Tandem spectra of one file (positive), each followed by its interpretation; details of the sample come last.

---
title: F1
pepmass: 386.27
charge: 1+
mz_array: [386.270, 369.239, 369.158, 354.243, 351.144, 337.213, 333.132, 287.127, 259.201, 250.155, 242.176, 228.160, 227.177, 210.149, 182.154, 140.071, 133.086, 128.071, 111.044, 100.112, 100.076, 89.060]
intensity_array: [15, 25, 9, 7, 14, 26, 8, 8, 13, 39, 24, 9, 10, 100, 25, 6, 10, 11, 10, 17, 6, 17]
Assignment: Low-mass fragments fit 140.071 C7H10NO2+, 133.086 C6H13O3+, 128.071 C6H10NO2+, 111.044 C6H7O2+, 100.112 C6H14N+, 100.076 C5H10NO+, 89.060 C4H9O2+. Possible markers: 89.060 (polyethylene glycol unit). Retention 286 s.

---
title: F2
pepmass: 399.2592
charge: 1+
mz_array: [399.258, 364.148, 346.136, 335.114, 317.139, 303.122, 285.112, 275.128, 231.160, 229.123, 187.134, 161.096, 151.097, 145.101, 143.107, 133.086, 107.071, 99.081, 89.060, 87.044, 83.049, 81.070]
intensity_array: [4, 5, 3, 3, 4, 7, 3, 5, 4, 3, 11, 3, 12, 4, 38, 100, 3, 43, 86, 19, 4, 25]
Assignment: Low-mass fragments fit 151.097 C6H15O4+, 143.107 C8H15O2+, 133.086 C6H13O3+, 99.081 C6H11O+, 89.060 C4H9O2+, 87.044 C4H7O2+, 81.070 C6H9+. Possible markers: 133.086 (polyethylene glycol unit), 89.060 (polyethylene glycol unit). Retention 284 s.

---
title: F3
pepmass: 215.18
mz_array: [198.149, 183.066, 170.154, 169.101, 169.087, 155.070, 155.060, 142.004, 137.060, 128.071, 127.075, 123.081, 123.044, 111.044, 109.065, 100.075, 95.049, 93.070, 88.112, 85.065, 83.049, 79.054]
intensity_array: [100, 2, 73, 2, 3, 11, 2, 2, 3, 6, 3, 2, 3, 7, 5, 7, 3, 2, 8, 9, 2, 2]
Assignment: Not annotated. Retention 287 s.

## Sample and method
Source given for the study: environmental samples
Instrument: Q Exactive
Extract: solid-phase extraction (PPL)
Setting: coral reef, Moorea
Material: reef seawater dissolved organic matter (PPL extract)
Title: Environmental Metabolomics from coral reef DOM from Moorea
